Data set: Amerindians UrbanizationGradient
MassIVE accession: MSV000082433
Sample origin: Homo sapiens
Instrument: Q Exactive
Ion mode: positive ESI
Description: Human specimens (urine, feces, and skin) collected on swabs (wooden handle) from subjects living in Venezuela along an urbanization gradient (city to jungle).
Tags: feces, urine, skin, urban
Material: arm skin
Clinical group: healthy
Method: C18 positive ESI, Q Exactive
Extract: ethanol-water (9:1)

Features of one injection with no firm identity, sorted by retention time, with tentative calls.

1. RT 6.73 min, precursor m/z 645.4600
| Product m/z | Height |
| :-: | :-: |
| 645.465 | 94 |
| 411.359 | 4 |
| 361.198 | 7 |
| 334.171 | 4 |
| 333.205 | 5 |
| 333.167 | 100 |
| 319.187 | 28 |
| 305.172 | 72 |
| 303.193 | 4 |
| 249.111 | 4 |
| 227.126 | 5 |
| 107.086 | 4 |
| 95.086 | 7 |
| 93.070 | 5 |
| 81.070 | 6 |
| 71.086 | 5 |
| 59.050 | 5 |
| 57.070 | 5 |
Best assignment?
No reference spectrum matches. No confident formula. Small ions: 95.086 C7H11+, 93.070 C7H9+, 81.070 C6H9+, 71.086 C5H11+, 57.070 C4H9+.

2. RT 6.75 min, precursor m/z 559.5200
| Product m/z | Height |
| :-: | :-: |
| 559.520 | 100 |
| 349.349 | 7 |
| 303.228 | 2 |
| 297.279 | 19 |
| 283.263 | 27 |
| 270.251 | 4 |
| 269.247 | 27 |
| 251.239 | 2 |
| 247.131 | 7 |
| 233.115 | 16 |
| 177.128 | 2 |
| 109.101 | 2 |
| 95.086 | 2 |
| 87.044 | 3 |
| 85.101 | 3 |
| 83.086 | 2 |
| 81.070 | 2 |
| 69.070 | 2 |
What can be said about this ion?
Best ion formula, uncertain: C36H67N2O2+.
Peak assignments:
- 559.520 C36H67N2O2+ (precursor)
- 349.349 C24H45O+
- 297.279 C19H37O2+
- 283.263 C18H35O2+
- 269.247 C17H33O2+
- 177.128 C12H17O+
- 109.101 C8H13+
- 95.086 C7H11+
- 87.044 C4H7O2+
- 85.101 C6H13+
- 83.086 C6H11+
- 81.070 C6H9+
- 69.070 C5H9+

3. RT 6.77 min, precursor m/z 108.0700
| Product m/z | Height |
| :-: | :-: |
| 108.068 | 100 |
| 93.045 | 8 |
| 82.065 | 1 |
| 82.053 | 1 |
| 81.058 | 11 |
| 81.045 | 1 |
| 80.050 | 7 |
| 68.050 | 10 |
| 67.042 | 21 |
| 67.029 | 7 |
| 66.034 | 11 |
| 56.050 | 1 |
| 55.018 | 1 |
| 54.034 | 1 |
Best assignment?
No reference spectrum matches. No confident formula. Small ions: 93.045 C5H5N2+, 81.045 C4H5N2+, 80.050 C5H6N+, 68.050 C4H6N+, 67.029 C3H3N2+, 66.034 C4H4N+.
